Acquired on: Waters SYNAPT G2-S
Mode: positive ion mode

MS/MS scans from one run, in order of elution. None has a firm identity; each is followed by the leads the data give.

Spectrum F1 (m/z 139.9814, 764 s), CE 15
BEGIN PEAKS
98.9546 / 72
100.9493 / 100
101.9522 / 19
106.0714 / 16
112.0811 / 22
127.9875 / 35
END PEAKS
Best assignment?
Likely inorganic or metal-containing ion. A better scan would help confirm this. Estimated probability 0.78.

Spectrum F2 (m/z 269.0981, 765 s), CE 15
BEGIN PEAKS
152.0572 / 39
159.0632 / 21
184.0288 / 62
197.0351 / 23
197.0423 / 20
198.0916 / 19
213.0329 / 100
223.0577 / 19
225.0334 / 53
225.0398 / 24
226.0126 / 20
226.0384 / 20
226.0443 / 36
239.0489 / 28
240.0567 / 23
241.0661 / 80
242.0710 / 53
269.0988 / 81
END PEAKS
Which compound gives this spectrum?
Ion formula probably C17H17OS+. Some main peaks are unassigned, so the spectrum may be mixed.

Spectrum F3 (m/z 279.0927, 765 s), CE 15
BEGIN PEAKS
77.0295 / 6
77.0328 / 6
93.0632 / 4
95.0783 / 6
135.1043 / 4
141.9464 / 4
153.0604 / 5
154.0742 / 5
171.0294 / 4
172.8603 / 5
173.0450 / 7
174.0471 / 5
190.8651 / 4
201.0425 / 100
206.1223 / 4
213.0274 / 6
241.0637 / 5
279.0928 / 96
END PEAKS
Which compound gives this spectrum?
The ion is C18H16OP+. Some main peaks are unassigned, so the spectrum may be mixed.

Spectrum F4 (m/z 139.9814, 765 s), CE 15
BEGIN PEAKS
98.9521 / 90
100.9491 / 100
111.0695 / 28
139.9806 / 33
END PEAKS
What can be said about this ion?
Likely inorganic or metal-containing ion. A better scan would help confirm this. Estimated probability 0.78.

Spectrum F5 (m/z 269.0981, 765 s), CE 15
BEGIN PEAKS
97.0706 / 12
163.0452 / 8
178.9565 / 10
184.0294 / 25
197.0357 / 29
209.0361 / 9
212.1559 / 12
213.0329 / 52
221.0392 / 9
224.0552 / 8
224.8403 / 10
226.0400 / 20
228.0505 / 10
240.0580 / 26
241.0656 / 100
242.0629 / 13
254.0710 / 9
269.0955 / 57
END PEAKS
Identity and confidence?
Tentatively 2,4-Diethyl-thioxanthen-9-one, CCc1cc(CC)c2sc3ccccc3c(=O)c2c1 (C17H16OS, [M+H]+).

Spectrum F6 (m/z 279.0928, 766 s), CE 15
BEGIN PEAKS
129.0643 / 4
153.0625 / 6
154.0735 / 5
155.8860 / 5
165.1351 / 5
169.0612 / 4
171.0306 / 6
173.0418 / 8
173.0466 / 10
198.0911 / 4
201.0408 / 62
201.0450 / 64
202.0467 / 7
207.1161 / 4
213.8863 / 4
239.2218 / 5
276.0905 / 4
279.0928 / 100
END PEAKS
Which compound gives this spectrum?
Tentatively Triphenylphosphine oxide, O=P(c1ccccc1)(c1ccccc1)c1ccccc1 (C18H15OP, [M+H]+).

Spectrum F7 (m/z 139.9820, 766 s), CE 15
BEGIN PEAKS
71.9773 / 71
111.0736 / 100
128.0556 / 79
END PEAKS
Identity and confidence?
Likely inorganic or metal-containing ion. A better scan would help confirm this. Estimated probability 0.78.

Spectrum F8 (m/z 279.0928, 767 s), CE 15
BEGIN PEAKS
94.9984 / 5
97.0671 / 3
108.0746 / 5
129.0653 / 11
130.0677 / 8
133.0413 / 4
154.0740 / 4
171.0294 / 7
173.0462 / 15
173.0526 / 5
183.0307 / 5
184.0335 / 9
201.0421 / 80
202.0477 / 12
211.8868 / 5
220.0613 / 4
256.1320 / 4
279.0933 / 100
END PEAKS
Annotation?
Tentatively Triphenylphosphine oxide, O=P(c1ccccc1)(c1ccccc1)c1ccccc1 (C18H15OP, [M+H]+). Some main peaks are unassigned, so the spectrum may be mixed.

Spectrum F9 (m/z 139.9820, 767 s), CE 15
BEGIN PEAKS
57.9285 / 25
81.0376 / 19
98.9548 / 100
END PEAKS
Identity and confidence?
Likely inorganic or metal-containing ion. A better scan would help confirm this. Estimated probability 0.78.

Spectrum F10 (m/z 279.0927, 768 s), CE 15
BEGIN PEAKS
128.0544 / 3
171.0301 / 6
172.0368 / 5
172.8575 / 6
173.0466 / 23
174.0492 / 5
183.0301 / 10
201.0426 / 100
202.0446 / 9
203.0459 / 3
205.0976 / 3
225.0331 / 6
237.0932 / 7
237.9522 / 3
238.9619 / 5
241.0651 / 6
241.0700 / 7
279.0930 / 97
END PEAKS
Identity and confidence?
[M+H]+ of C18H15OP, probably Triphenylphosphine oxide, O=P(c1ccccc1)(c1ccccc1)c1ccccc1. Some main peaks are unassigned, so the spectrum may be mixed.

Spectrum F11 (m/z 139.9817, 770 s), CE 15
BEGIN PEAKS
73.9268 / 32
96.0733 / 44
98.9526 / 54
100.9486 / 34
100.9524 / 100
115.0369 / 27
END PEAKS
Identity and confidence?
Likely inorganic or metal-containing ion. A better scan would help confirm this. Estimated probability 0.78.

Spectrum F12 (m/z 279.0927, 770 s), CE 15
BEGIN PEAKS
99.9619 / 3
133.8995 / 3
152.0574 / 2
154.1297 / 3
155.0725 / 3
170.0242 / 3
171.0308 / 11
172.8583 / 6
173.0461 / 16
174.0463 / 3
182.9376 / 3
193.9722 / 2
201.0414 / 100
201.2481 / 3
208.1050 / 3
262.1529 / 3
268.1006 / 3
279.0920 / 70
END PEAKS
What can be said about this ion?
[M+H]+ of C18H15OP, probably Triphenylphosphine oxide, O=P(c1ccccc1)(c1ccccc1)c1ccccc1. Some main peaks are unassigned, so the spectrum may be mixed.

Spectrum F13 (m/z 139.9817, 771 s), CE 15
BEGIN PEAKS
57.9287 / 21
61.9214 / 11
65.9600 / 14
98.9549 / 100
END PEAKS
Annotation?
Likely inorganic or metal-containing ion. A better scan would help confirm this. Estimated probability 0.78.

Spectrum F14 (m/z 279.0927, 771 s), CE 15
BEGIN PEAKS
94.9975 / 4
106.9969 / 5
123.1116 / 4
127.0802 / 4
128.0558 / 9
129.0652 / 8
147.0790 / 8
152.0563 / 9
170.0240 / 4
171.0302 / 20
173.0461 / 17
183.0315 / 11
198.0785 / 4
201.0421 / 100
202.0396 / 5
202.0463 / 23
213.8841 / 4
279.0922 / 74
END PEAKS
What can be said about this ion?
The ion is C18H16OP+. A better scan would help confirm this. Some main peaks are unassigned, so the spectrum may be mixed.

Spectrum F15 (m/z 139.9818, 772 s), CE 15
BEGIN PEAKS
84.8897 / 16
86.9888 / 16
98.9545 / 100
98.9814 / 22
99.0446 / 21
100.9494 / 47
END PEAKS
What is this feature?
Likely inorganic or metal-containing ion. A better scan would help confirm this. Estimated probability 0.78.

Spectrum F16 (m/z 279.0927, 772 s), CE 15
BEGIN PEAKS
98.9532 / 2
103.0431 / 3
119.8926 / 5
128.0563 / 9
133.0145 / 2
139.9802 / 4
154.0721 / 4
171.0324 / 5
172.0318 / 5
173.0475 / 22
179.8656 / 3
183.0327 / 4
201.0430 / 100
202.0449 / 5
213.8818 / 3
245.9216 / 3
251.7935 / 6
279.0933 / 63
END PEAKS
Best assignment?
Tentatively Triphenylphosphine oxide, O=P(c1ccccc1)(c1ccccc1)c1ccccc1 (C18H15OP, [M+H]+). Some main peaks are unassigned, so the spectrum may be mixed.

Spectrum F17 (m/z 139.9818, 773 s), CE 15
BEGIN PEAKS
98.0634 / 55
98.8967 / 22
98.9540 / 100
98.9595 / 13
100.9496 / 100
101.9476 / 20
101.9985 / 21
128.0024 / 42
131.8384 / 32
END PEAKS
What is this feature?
Likely inorganic or metal-containing ion. Estimated probability 0.80.

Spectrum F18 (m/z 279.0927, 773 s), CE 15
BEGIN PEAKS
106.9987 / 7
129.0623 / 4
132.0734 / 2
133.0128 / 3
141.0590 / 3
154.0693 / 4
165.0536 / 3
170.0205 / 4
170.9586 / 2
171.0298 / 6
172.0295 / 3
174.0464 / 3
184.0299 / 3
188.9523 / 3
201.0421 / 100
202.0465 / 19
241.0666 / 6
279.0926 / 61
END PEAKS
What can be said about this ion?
Likely formula C18H15OP ([M+H]+, ion C18H16OP+). Some main peaks are unassigned, so the spectrum may be mixed.

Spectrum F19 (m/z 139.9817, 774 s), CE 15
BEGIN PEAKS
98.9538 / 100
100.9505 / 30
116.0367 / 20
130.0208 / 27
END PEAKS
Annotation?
Likely inorganic or metal-containing ion. A better scan would help confirm this. Estimated probability 0.78.

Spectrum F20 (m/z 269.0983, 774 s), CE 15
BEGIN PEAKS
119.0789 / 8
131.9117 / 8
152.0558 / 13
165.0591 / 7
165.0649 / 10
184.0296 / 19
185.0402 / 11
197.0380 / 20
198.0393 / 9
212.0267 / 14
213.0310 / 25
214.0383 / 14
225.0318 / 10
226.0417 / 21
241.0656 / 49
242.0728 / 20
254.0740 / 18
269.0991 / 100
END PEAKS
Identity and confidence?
Tentatively 2,4-Diethyl-thioxanthen-9-one, CCc1cc(CC)c2sc3ccccc3c(=O)c2c1 (C17H16OS, [M+H]+).

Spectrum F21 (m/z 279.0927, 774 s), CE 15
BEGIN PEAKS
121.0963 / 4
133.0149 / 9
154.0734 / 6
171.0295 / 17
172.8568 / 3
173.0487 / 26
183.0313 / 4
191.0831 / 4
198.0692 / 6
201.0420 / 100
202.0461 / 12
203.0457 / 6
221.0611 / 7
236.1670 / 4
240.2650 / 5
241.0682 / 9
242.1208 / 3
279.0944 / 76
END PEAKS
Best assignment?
The ion is C18H16OP+. A better scan would help confirm this. Some main peaks are unassigned, so the spectrum may be mixed.

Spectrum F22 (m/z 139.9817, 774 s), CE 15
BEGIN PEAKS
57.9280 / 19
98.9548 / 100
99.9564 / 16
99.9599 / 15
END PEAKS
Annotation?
Likely inorganic or metal-containing ion. Estimated probability 0.80.

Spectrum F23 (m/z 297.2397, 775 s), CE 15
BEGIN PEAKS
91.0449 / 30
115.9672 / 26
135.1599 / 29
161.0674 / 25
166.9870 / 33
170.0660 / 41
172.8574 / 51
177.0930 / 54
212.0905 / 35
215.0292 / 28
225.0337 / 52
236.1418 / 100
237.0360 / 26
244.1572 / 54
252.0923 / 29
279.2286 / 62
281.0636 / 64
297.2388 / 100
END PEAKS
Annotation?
Neutral losses: H2O to 279.2286.

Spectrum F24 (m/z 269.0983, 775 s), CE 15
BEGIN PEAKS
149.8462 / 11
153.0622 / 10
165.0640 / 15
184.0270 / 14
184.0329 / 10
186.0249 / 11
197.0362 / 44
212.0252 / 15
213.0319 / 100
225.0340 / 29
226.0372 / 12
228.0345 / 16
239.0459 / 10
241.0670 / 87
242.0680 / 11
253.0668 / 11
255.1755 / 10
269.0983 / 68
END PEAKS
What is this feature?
Ion formula probably C17H17OS+. A better scan would help confirm this. Some main peaks are unassigned, so the spectrum may be mixed.

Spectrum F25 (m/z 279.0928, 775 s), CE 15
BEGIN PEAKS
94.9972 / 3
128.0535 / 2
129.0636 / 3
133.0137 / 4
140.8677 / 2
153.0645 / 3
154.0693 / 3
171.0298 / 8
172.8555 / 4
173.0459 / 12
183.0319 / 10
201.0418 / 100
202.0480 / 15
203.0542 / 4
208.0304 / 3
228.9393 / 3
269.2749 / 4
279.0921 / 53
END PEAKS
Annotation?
[M+H]+ of C18H15OP, probably Triphenylphosphine oxide, O=P(c1ccccc1)(c1ccccc1)c1ccccc1. Some main peaks are unassigned, so the spectrum may be mixed.
